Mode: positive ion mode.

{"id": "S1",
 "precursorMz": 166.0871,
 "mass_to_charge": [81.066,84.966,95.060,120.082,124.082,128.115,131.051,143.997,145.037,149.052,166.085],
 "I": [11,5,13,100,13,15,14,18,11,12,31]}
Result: [M+H]+ of C9H11NO2; best candidate, uncertain: Phenylalanine, NC(Cc1ccccc1)C(=O)O. RT 6.5 min.

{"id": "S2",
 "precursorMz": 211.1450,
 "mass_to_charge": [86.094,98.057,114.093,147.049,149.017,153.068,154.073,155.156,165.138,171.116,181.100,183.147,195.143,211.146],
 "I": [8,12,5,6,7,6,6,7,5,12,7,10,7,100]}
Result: Best ion formula, uncertain: C11H19N2O2+. RT 6.7 min.

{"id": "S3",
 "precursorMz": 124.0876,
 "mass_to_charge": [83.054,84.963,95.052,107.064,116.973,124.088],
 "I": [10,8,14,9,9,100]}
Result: Best ion formula, uncertain: C6H10N3+. This scan alone may not settle the call. RT 6.7 min.

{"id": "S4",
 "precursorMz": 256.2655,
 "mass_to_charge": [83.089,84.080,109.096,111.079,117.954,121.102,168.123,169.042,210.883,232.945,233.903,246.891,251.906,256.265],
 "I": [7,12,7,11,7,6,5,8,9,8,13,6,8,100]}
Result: The ion is C16H34NO+. This scan alone may not settle the call. RT 7.0 min.

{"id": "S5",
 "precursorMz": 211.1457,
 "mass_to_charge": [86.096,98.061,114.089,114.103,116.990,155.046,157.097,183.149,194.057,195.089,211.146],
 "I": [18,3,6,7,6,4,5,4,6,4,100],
 "assignment": ["C5H12N+","C5H8NO+","","","","","C7H13N2O2+ loss of C4H6","C10H19N2O+ loss of CO","","","C11H19N2O2+ (precursor)"]}
Result: Ion C11H19N2O2+, likely [M+H]+ of C11H18N2O2; structure open. This scan alone may not settle the call. RT 7.2 min.
Ranked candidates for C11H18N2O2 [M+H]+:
  Cyclo(proline-leucine), CC(C)CC1NC(=O)C2CCCN2C1=O: 0.19
  other: 0.81

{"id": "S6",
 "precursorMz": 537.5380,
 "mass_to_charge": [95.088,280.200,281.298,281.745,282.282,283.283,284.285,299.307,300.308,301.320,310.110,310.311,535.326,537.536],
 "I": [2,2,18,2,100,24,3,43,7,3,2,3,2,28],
 "assignment": ["","","C18H37N2+","","C18H36NO+","","","C18H39N2O+","","","","","","C34H69N2O2+ (precursor)"]}
Result: Tentatively N-[2-(hexadecanoylamino)ethyl]hexadecanamide, CCCCCCCCCCCCCCCC(=O)NCCNC(=O)CCCCCCCCCCCCCCC or a related isomer (C34H68N2O2, [M+H]+). This scan alone may not settle the call. RT 7.5 min.
Ranked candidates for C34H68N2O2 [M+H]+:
  N-[2-(hexadecanoylamino)ethyl]hexadecanamide, CCCCCCCCCCCCCCCC(=O)NCCNC(=O)CCCCCCCCCCCCCCC: 0.63
  other: 0.37

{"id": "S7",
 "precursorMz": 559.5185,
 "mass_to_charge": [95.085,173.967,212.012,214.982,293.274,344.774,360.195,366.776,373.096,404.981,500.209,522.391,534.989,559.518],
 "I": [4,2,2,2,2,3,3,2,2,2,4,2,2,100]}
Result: Best ion formula, uncertain: C34H68N2NaO2+. Another ion of the same compound would help confirm this. RT 7.5 min.

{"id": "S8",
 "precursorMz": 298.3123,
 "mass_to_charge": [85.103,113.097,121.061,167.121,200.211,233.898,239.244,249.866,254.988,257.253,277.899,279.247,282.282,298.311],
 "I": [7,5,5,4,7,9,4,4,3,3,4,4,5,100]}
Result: Best ion formula, uncertain: C19H40NO+. This scan alone may not settle the call. RT 7.6 min.

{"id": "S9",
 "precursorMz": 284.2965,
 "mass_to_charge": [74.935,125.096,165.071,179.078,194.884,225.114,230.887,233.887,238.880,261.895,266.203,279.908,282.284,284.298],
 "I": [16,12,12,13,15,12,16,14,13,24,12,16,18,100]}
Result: Best ion formula, uncertain: C18H38NO+. This scan alone may not settle the call. Much of the strong signal is not assigned to this ion. RT 7.7 min.

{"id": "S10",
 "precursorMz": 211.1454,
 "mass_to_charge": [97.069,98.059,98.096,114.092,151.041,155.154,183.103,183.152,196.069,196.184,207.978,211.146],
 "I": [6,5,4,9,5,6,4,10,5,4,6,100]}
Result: Best ion formula, uncertain: C11H19N2O2+. This scan alone may not settle the call. RT 7.7 min.

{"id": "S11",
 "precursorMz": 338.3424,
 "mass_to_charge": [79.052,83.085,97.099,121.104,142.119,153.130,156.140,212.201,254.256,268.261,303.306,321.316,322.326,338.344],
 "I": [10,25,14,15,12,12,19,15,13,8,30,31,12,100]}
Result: Probably FA 22:1 amide, C22H43NO, as [M+H]+. RT 7.8 min.

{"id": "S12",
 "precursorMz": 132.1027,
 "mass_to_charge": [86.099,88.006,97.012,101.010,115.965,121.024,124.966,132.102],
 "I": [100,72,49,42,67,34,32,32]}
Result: Best ion formula, uncertain: C6H14NO2+. Much of the strong signal is not assigned to this ion. RT 7.9 min.

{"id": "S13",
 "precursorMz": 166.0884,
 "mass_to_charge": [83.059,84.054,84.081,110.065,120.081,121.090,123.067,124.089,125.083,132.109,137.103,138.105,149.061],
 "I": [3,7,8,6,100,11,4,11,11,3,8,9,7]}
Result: Low-mass fragments fit 120.081 C8H10N+, 84.081 C5H10N+. Often a marker: 120.081 (phenylalanine immonium); isomers are possible. RT 8.1 min.

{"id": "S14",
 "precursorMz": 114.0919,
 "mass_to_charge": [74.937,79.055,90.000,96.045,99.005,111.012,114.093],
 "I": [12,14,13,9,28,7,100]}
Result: The ion is C6H12NO+. This scan alone may not settle the call. RT 8.4 min.

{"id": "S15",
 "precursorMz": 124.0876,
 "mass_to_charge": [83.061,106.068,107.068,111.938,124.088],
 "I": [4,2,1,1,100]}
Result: The ion is C6H10N3+. This scan alone may not settle the call. RT 8.6 min.

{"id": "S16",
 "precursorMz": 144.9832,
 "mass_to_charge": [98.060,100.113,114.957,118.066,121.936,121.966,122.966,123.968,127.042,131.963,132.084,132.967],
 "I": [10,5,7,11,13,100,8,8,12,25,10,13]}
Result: The ion is C5H2N2NaS+. This scan alone may not settle the call. Much of the strong signal is not assigned to this ion. RT 8.7 min.

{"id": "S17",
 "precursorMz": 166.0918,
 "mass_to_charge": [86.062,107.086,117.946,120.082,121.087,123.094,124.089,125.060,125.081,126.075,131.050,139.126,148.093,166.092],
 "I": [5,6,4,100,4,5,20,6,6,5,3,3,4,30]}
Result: Unknown. RT 8.7 min.

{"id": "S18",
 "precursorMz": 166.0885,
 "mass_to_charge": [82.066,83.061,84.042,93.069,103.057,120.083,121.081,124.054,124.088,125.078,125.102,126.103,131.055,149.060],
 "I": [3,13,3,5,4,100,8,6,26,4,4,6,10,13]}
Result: Precursor loses CH2O2 to 120.083. RT 8.8 min.

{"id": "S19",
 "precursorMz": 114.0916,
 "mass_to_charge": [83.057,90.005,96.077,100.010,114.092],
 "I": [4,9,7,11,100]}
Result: Best ion formula, uncertain: C6H12NO+. RT 8.9 min.

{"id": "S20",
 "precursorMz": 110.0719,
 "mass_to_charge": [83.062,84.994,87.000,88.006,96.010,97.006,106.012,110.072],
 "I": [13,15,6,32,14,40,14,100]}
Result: Ion C5H8N3+, likely [M+H]+ of C5H7N3; structure open. RT 9.0 min.

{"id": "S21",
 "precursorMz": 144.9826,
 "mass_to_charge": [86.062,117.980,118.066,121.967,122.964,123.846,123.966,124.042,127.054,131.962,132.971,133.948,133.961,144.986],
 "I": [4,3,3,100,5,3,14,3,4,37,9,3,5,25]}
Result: Likely inorganic or metal-containing ion. RT 9.2 min.

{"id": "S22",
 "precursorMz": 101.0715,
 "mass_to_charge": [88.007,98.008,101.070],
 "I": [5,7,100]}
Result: Best ion formula, uncertain: C4H9N2O+. This scan alone may not settle the call. RT 9.3 min.

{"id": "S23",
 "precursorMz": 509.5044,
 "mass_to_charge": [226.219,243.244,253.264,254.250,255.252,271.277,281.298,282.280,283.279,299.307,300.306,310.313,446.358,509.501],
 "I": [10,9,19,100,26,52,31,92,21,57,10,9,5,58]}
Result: Candidate ion formulas, none certain: C32H65N2O2+ (61% of fragment height). Top candidate: [M+H]+ of C32H64N2O2. Under C32H65N2O2+: fragment formulas: 310.313 C20H40NO+, 299.307 C18H39N2O+, 282.280 C18H36NO+, 281.298 C18H37N2+, 271.277 C16H35N2O+, 254.250 C16H32NO+, 253.264 C16H33N2+, 243.244 C14H31N2O+. RT 9.3 min.

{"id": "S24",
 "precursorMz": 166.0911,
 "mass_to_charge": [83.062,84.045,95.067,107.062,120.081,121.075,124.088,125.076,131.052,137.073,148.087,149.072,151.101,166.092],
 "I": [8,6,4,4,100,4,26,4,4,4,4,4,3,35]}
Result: Not annotated. RT 9.3 min.

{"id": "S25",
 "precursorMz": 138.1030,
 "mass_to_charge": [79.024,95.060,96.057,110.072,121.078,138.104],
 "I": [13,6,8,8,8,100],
 "assignment": ["","C5H7N2+ loss of C2H5N","C4H6N3+ loss of C3H6","C5H8N3+ loss of C2H4","","C7H12N3+ (precursor)"]}
Result: Ion C7H12N3+, likely [M+H]+ of C7H11N3; structure open. RT 9.5 min.
Ranked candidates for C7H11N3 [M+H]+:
  1,2,3,4,7,8-hexahydropyrido[2,3-b]pyrazine, C1=NC2=C(CC1)NCCN2: 0.40
  2-prop-2-enyl-1,2-dihydropyrimidin-4-amine, C=CCC1N=C(N)C=CN1: 0.07
  5,6,7,8-tetrahydroimidazo[1,2-a]pyridin-3-amine, Nc1cnc2n1CCCC2: 0.07
  other: 0.46

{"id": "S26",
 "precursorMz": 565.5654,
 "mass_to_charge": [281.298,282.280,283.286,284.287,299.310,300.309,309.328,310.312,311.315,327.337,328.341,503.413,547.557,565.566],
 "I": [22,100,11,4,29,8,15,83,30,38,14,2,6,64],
 "assignment": ["C18H37N2+","C18H36NO+","","","","","C20H41N2+","C20H40NO+","","C20H43N2O+","","","C36H71N2O+ loss of H2O","C36H73N2O2+ (precursor)"]}
Result: Likely N-[2-(hexadecanoylamino)ethyl]octadecanamide, CCCCCCCCCCCCCCCCCC(=O)NCCNC(=O)CCCCCCCCCCCCCCC or a close isomer (C36H72N2O2, [M+H]+). RT 9.5 min.
Ranked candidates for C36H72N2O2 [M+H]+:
  N-[2-(hexadecanoylamino)ethyl]octadecanamide, CCCCCCCCCCCCCCCCCC(=O)NCCNC(=O)CCCCCCCCCCCCCCC: 0.72
  other: 0.28

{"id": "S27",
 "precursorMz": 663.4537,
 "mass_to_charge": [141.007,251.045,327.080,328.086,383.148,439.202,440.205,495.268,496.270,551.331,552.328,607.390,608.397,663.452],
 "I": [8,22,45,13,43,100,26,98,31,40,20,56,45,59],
 "assignment": ["","","","","","","","C30H40O4P+","","C34H48O4P+","","C38H56O4P+ loss of C4H8","C38H57O4P+•","C42H64O4P+ (precursor)"]}
Result: [M+H]+ of C42H63O4P, probably Tris(2,4-di-tert-butylphenyl)phosphate, CC(C)(C)c1ccc(OP(=O)(Oc2ccc(C(C)(C)C)cc2C(C)(C)C)Oc2ccc(C(C)(C)C)cc2C(C)(C)C)c(C(C)(C)C)c1. Likely class: Organic phosphoric acids and derivatives. RT 9.6 min.
Ranked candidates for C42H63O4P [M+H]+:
  Tris(2,4-di-tert-butylphenyl)phosphate, CC(C)(C)c1ccc(OP(=O)(Oc2ccc(C(C)(C)C)cc2C(C)(C)C)Oc2ccc(C(C)(C)C)cc2C(C)(C)C)c(C(C)(C)C)c1: 0.81
  other: 0.19

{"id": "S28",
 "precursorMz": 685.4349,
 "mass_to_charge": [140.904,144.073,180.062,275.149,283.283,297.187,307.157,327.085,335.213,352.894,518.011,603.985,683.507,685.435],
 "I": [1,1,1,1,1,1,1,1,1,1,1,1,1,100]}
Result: Best ion formula, uncertain: C42H63NaO4P+. This scan alone may not settle the call. RT 9.6 min.

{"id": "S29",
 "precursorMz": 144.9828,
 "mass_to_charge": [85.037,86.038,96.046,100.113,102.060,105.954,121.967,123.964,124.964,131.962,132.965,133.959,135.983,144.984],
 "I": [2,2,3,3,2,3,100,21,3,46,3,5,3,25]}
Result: Likely inorganic or metal-containing ion. RT 9.7 min.

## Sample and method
Source given for the study: Homo sapiens
Instrument: maXis
Study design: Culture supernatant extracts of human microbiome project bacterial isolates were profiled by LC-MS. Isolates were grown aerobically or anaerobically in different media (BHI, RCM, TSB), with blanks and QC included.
Sample metadata: strain: Coprobacillus sp. D6 (29 1); medium: tryptic soy broth; extract: SPE, 100% methanol elution; material: culture supernatant; method: C18 reverse phase, positive ESI, maXis Impact HD; setting: anaerobic
Title: HMP cultures full set
